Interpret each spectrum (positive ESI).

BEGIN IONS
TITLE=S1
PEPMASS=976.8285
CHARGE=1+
311.3082 6
339.3023 4 C25H39+
367.3963 4
621.6118 4
625.7091 10
627.6579 9
629.6953 5 C45H89+
631.6777 100 C44H87O+
649.6336 11
651.6771 7 C47H87+
653.6854 58 C46H87N+•
655.6902 63
657.7145 11
675.6595 5
677.6500 25 C47H83NO+•
679.7079 3
705.8508 4
941.9587 9
959.2052 5
959.9817 92
END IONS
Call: Ion formula probably C63H110NO6+. tR 71.3 min.

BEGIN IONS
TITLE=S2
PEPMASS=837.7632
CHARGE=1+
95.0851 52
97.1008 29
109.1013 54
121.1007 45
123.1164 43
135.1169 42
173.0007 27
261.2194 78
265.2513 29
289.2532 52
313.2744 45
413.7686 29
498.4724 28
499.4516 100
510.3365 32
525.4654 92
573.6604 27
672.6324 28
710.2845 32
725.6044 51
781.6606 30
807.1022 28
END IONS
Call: Small ions: 135.1169 C10H15+, 123.1164 C9H15+, 121.1007 C9H13+, 109.1013 C8H13+, 97.1008 C7H13+, 95.0851 C7H11+. No formula scored well. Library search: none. tR 70.6 min.

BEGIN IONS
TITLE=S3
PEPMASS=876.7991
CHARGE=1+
577.6638 100 C41H85+
578.4241 5
603.6671 41
859.9320 14
END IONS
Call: Ion formula C55H106NO6+; adduct and structure open. A better scan would help confirm this. tR 71.4 min.

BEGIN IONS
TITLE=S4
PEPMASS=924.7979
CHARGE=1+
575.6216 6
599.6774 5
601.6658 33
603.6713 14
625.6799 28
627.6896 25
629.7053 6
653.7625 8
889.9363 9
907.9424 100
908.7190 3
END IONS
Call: Ion formula probably C59H106NO6+. tR 70.6 min.

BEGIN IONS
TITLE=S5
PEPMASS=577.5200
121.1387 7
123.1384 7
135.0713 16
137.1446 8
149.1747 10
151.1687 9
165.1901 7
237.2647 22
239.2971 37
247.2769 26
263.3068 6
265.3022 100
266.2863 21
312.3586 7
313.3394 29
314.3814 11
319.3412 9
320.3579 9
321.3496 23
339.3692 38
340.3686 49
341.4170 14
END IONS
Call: Ion formula C37H69O4+; adduct and structure open. A better scan would help confirm this. tR 70.9 min.

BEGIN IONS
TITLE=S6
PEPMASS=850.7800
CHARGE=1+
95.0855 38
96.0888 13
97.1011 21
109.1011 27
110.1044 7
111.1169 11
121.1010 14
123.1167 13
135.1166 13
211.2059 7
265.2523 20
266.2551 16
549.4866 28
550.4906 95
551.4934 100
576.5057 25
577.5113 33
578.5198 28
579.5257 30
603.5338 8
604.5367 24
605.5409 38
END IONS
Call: Ion formula probably C53H102NO6+. The selected precursor is its M+2 isotope peak. tR 70.6 min.

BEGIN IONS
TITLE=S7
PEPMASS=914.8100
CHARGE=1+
93.0697 5 C7H9+
95.0855 32 C7H11+
97.1011 11 C7H13+
107.0854 6 C8H11+
109.1011 21 C8H13+
111.1167 5 C8H15+
121.1010 16 C9H13+
123.1167 11 C9H15+
135.1167 14 C10H15+
137.1321 5 C10H17+
149.1324 8 C11H17+
163.1479 5 C12H19+
247.2421 5 C18H31+
265.2520 16 C18H33O+
339.2896 7 C21H39O3+
589.5179 29 C38H69O4+
601.5187 13 C39H69O4+
603.5342 34 C39H71O4+
615.5333 100 C40H71O4+
617.5493 16 C40H73O4+
629.5499 20 C41H73O4+
632.6326 7 C42H82NO2+
END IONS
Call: Ion formula probably C58H108NO6+. tR 71.3 min.

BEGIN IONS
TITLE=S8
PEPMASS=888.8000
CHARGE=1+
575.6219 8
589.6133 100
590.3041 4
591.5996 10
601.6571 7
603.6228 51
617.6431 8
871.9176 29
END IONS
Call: Ion formula C56H106NO6+; adduct and structure open. Likely class: Glycerolipids. A better scan would help confirm this. tR 71.1 min.

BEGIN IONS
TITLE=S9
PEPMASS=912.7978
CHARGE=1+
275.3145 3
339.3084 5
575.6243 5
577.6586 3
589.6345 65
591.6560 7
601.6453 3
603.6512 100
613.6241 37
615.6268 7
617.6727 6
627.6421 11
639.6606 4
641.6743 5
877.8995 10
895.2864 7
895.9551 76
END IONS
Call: Ion formula probably C58H106NO6+. tR 71.0 min.

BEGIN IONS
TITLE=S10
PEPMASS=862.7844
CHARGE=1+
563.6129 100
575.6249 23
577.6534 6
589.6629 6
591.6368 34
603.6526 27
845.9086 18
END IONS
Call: Ion formula probably C54H104NO6+. A better scan would help confirm this. tR 71.0 min.

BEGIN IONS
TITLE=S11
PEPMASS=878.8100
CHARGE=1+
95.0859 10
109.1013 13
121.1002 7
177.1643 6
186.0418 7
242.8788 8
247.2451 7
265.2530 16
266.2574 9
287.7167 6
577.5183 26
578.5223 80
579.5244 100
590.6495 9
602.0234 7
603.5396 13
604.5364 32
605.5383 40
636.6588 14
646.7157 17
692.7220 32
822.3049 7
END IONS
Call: Small ions: 109.1013 C8H13+, 95.0859 C7H11+. No formula scored well. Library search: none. tR 71.3 min.

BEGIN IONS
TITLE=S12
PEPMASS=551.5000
95.0855 20 C7H11+
96.0888 2
97.1012 8 C7H13+
109.1011 15 C8H13+
110.1046 2
111.1167 4 C8H15+
121.1011 3 C9H13+
123.1167 9 C9H15+
125.1324 2 C9H17+
135.1167 2 C10H15+
137.1324 5 C10H17+
149.1325 1 C11H17+
151.1479 2 C11H19+
165.1633 1 C12H21+
211.2056 3 C14H27O+
212.2086 2
221.2261 2 C16H29+
237.2206 1 C16H29O+
239.2369 15 C16H31O+
265.2520 2 C18H33O+
266.2556 3
551.5018 100 precursor
END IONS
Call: Ion formula probably C35H67O4+. A better scan would help confirm this. tR 70.6 min.

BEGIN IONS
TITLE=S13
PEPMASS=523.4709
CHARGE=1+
95.0855 82 C7H11+
97.1011 23 C7H13+
109.1011 51 C8H13+
111.1168 13 C8H15+
123.1167 31 C9H15+
125.1323 4 C9H17+
137.1322 13 C10H17+
151.1479 5 C11H19+
193.1953 4 C14H25+
211.2053 22 C14H27O+
221.2262 3
239.2367 15 C16H31O+
523.4713 100 precursor
END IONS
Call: Ion formula probably C33H63O4+. tR 70.8 min.

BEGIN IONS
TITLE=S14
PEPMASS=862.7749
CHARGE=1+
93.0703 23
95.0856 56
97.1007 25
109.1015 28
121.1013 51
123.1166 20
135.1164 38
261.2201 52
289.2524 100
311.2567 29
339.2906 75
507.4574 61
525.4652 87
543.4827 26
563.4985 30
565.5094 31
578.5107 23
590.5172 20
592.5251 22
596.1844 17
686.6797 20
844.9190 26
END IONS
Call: Ion formula probably C54H102NO6+. The selected precursor is its M+2 isotope peak. tR 70.6 min.

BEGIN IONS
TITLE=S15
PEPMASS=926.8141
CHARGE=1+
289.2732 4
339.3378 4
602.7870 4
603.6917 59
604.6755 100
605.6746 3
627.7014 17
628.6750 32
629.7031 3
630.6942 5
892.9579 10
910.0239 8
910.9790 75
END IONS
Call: Ion formula C59H108NO6+; adduct and structure open. tR 71.4 min.

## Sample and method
Organism: Homo sapiens
Mass spectrometer: LTQ Orbitrap Velos
Sample metadata: treatment: icMERS-CoV infection; material: primary human airway epithelial cells; method: lipidomics LC-MS/MS positive mode, HSS T3 column, LTQ Orbitrap Velos; time: 0 h
Data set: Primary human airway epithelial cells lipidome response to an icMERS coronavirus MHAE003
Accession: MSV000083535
